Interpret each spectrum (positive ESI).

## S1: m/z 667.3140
593.276 <100> C35H37N4O5+ loss of C3H6O2,
667.314 <86> precursor,
635.287 <50> C37H39N4O6+ loss of CH4O,
549.285 <47>,
594.279 <42>,
608.299 <27>,
636.290 <21>,
550.288 <18>,
480.248 <18> C27H34N3O5+,
503.241 <17>,
465.225 <15> C26H31N3O5+•,
609.302 <11>,
607.291 <11> C36H39N4O5+ loss of C2H4O2,
575.265 <9> C35H35N4O4+ loss of C3H8O3,
559.270 <8>,
595.281 <8>,
504.245 <7>,
576.269 <6> C32H38N3O7+ loss of C6H5N,
481.252 <6>,
466.228 <4>,
637.293 <4>,
479.241 <4>
Annotation?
Ion C38H43N4O7+, likely [M+H]+ of C38H42N4O7; structure open. (p = 0.86). Retention time: 6.1 min.
Ranked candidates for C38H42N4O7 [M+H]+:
COC(=O)CCC1=C(C)c2cc3[nH]c(cc4nc(cc5[nH]c(cc1n2)c(C)c5CCC(=O)OC)C(CCC(=O)OC)=C4C)c(C)c3C(C)=O (0.23)
C=Cc1c2[nH]c(c1C)C=C1N=C(C(=C(O)C(=O)OC)C3=NC(=CC4=NC(=C2)C(C)=C4CC)C(C)=C3C(=O)OC)C(CCC(=O)OCC)C1C (0.05)
CCC1=C(C)C2=NC1=CC1=C(C)C3=C(O)C(C)(C(=O)OC)C(=C4NC(=CC5=NC(=C2)C(CC(=O)OC)=C5C)C(C)C4CCC(=O)OC)C3=N1 (0.04)
something else (0.68)

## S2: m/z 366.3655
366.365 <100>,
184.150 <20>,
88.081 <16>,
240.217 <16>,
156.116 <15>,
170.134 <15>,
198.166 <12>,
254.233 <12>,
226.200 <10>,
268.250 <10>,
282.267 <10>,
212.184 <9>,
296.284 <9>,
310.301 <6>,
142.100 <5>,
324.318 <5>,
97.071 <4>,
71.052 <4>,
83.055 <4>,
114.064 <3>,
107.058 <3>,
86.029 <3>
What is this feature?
Precursor loses C3H6 to 324.318, C4H8 to 310.301. Retention time: 6.1 min.

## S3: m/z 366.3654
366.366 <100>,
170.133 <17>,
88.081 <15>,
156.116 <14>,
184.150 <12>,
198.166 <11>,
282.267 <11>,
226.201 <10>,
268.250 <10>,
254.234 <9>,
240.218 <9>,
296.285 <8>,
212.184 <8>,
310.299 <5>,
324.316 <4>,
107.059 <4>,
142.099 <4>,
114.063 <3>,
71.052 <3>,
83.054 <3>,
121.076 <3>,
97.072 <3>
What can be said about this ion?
Small ions: 121.076 C7H9N2+. Retention time: 6.1 min.

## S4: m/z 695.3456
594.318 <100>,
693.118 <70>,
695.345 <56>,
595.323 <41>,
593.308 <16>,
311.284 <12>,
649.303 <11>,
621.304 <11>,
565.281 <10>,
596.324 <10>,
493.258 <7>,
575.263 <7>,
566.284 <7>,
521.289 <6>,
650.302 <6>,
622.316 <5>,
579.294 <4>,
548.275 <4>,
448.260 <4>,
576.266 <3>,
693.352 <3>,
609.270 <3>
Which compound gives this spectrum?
Ion formula probably C40H47N4O7+. A better scan would help confirm this. Retention time: 6.2 min.

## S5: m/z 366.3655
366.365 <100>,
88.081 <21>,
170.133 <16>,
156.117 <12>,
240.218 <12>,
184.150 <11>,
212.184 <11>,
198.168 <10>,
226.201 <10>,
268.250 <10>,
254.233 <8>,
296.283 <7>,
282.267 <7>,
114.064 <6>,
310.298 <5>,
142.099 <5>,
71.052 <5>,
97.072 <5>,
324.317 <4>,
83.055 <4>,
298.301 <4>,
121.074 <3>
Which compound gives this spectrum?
Precursor loses C3H6 to 324.317, C5H8 to 298.301. Retention time: 6.2 min.

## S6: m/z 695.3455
594.320 <100>,
695.344 <61> precursor,
693.118 <52>,
595.323 <40>,
649.302 <17> C38H41N4O6+ loss of C2H6O,
593.312 <15> C36H41N4O4+,
621.308 <11> C37H41N4O5+ loss of C3H6O2,
493.259 <10>,
596.327 <9>,
311.285 <8>,
565.279 <8> C34H37N4O4+,
575.263 <8> C35H35N4O4+,
650.305 <7>,
579.297 <7> C35H39N4O4+,
521.289 <7>,
566.286 <7> C31H40N3O7+,
622.309 <6>,
576.270 <5> C32H38N3O7+,
494.261 <4>,
608.338 <3>
Which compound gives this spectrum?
Ion C40H47N4O7+, likely [M+H]+ of C40H46N4O7; structure open. A better scan would help confirm this. (p = 0.71). Retention time: 6.2 min.

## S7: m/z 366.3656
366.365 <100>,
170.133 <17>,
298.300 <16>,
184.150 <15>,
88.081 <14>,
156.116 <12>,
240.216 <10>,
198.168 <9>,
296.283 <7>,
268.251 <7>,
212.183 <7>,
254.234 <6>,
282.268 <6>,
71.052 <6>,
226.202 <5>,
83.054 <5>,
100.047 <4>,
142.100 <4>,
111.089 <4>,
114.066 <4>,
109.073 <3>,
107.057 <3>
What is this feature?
Unknown. Retention time: 6.2 min.

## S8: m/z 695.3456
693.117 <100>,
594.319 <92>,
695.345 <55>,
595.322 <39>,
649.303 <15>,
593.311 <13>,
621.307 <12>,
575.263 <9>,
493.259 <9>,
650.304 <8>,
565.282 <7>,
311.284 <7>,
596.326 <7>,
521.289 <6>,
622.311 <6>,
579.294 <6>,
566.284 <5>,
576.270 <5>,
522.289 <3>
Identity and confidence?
Ion formula probably C40H47N4O7+. A better scan would help confirm this. Retention time: 6.2 min.

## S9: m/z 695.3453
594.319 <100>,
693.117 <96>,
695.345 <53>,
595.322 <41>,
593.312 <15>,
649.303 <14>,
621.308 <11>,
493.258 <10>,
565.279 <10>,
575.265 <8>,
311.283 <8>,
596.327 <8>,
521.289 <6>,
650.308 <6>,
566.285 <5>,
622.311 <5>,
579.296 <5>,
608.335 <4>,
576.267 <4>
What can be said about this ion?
Ion formula probably C40H47N4O7+. A better scan would help confirm this. Retention time: 6.2 min.

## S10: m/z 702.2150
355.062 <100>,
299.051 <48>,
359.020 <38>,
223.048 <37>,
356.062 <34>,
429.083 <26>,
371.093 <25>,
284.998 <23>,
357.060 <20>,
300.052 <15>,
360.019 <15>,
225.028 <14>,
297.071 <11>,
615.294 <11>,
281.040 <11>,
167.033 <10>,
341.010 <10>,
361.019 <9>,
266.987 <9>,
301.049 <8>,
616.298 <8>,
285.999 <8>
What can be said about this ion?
Tentative formulas, best first: C32H36N3O15+ 0.25. Retention time: 6.3 min.

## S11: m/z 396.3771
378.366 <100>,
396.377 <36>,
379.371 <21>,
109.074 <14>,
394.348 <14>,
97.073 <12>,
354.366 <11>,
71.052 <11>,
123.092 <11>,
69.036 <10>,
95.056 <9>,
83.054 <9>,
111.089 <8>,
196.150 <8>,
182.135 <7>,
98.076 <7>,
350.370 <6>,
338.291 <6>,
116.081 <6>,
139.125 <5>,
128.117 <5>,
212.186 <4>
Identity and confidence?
Precursor loses H2O to 378.366, C2H2O to 354.366. Small ions: 123.092 C7H11N2+. Retention time: 6.3 min.

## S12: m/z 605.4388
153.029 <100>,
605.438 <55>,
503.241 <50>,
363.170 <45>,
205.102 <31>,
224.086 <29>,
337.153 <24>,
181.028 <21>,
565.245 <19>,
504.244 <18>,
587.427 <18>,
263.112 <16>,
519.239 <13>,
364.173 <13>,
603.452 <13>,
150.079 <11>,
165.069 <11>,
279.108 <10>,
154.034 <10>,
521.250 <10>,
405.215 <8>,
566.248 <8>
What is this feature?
Precursor loses H2O to 587.427. Small ions: 153.029 C6H5N2O3+. Retention time: 6.4 min.

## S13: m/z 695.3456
593.275 <100> C35H37N4O5+,
695.344 <58> precursor,
594.277 <39>,
549.286 <28> C34H37N4O3+,
649.303 <24> C38H41N4O6+ loss of C2H6O,
503.242 <13> C31H35O6+,
693.249 <12>,
550.287 <11>,
650.305 <10>,
595.283 <10>,
622.316 <8> C39H44NO6+ loss of CH3N3O,
311.284 <8>,
311.247 <7> C21H31N2+,
283.215 <6>,
575.261 <6>,
504.245 <5>,
406.220 <4>,
576.268 <4>,
623.317 <3>,
621.307 <3>
Annotation?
Ion formula probably C40H47N4O7+. A better scan would help confirm this. (p = 0.57). Retention time: 6.4 min.

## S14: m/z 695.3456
593.276 <100> C35H37N4O5+,
695.345 <55> precursor,
594.279 <41>,
549.284 <28>,
649.302 <23> C38H41N4O6+ loss of C2H6O,
503.241 <13>,
550.289 <13>,
650.305 <10>,
595.280 <7>,
622.314 <7>,
575.264 <7> C35H35N4O4+,
693.246 <6>,
504.245 <5>,
311.284 <4>,
311.247 <4>,
623.315 <3>,
283.215 <3>,
576.269 <3>,
621.308 <3>
What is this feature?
Ion C40H47N4O7+, likely [M+H]+ of C40H46N4O7; structure open. A better scan would help confirm this. (p = 0.70). Retention time: 6.4 min.

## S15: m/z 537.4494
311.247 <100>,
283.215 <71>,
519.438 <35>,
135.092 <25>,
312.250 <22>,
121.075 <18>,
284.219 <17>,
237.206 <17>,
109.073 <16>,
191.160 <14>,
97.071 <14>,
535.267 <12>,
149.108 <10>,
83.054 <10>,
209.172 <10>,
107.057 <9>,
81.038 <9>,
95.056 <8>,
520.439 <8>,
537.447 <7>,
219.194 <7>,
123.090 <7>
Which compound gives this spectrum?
Precursor loses H2O to 519.438. Small ions: 135.092 C8H11N2+. Retention time: 6.4 min.

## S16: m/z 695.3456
593.275 <100> C35H37N4O5+,
695.345 <52> precursor,
594.278 <44>,
549.284 <29>,
649.302 <21> C38H41N4O6+ loss of C2H6O,
503.241 <16>,
550.288 <13>,
650.304 <9>,
595.284 <7>,
622.313 <7>,
575.264 <6> C35H35N4O4+,
504.244 <5>,
693.247 <4>,
311.285 <4>,
311.248 <3>,
576.267 <3>,
623.317 <3>,
621.307 <3>
Identity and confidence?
Ion C40H47N4O7+, likely [M+H]+ of C40H46N4O7; structure open. A better scan would help confirm this. (p = 0.72). Retention time: 6.4 min.
Ranked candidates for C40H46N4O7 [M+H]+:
C=Cc1c(C)c2cc3nc(c4c5[nH]c(cc6nc(cc1[nH]2)C(C)=C6CC)c(C)c5C(=O)OC4(OCC)C(=O)OC)C(CCC(=O)OCCC)C3C (in silico) (0.11)
something else (0.89)

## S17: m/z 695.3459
593.275 <100> C35H37N4O5+,
695.345 <56> precursor,
594.278 <44>,
549.284 <28>,
649.302 <23> C38H41N4O6+ loss of C2H6O,
503.242 <14>,
550.287 <13>,
650.306 <11>,
595.282 <9>,
622.313 <7>,
575.265 <6> C35H35N4O4+,
504.245 <5>,
693.246 <4>,
311.284 <3>,
621.308 <3>
Identity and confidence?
Ion C40H47N4O7+, likely [M+H]+ of C40H46N4O7; structure open. A better scan would help confirm this. (p = 0.72). Retention time: 6.5 min.
Ranked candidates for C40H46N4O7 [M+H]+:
C=Cc1c(C)c2cc3nc(c4c5[nH]c(cc6nc(cc1[nH]2)C(C)=C6CC)c(C)c5C(=O)OC4(OCC)C(=O)OC)C(CCC(=O)OCCC)C3C (in silico) (0.11)
something else (0.89)

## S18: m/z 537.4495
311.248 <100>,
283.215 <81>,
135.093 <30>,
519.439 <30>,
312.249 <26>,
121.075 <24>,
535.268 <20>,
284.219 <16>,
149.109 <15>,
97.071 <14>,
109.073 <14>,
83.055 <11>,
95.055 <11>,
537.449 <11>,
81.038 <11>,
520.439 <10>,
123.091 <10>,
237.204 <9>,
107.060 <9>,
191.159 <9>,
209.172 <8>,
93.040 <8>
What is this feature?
Precursor loses H2O to 519.439. Small ions: 123.091 C7H11N2+, 121.075 C7H9N2+. Retention time: 6.5 min.

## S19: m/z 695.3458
593.275 <100> C35H37N4O5+,
695.345 <45> precursor,
594.277 <43>,
549.286 <30> C34H37N4O3+,
649.302 <20> C38H41N4O6+ loss of C2H6O,
503.241 <16>,
550.288 <12>,
650.306 <10>,
595.281 <9>,
311.283 <8>,
504.245 <7>,
575.264 <5> C35H35N4O4+,
622.314 <5>,
576.271 <4> C32H38N3O7+,
621.307 <4>,
623.318 <3>,
551.293 <3>
Identity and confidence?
Ion C40H47N4O7+, likely [M+H]+ of C40H46N4O7; structure open. A better scan would help confirm this. (p = 0.72). Retention time: 6.5 min.
Ranked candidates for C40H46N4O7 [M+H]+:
C=Cc1c(C)c2cc3nc(c4c5[nH]c(cc6nc(cc1[nH]2)C(C)=C6CC)c(C)c5C(=O)OC4(OCC)C(=O)OC)C(CCC(=O)OCCC)C3C (in silico) (0.11)
something else (0.89)

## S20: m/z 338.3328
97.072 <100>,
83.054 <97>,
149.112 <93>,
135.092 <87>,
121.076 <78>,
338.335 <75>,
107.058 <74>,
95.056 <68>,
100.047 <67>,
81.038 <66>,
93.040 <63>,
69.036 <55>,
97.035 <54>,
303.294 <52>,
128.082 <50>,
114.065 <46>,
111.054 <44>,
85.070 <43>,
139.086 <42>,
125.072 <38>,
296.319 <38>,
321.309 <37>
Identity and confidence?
Small ions: 135.092 C8H11N2+, 128.082 C5H10N3O+, 121.076 C7H9N2+. Retention time: 6.5 min.

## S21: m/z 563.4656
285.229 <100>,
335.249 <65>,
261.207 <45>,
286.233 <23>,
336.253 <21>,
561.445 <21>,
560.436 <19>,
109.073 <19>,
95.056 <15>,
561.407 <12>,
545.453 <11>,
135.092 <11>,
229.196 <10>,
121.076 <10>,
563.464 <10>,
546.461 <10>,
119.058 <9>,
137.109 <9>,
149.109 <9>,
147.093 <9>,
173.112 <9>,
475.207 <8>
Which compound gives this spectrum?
Precursor loses H2O to 545.453. Small ions: 135.092 C8H11N2+, 121.076 C7H9N2+. Retention time: 6.6 min.

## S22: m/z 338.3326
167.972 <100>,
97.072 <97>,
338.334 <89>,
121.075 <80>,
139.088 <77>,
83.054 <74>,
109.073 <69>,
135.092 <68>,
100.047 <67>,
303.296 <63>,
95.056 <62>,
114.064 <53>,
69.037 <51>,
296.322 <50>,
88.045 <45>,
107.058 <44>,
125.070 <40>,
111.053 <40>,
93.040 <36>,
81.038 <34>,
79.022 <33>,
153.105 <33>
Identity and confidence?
Precursor loses H2O + NH3 to 303.296, C2H2O to 296.322. Small ions: 135.092 C8H11N2+. Retention time: 6.6 min.

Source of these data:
Source: Lyngbya sp.
Acquired on: impact HD
Study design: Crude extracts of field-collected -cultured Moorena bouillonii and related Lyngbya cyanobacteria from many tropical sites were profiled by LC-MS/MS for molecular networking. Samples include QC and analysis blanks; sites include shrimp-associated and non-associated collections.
Sample metadata: shrimp association: shrimp; setting: Papua New Guinea; extract: dichloromethane-methanol (2:1); material: cyanobacterial biomass; latitude and longitude as deposited: 4.27 S, 152.34 E
Title: Moorena bouillonii extracts
Tags: Cyanobacterium, Moorena bouillonii
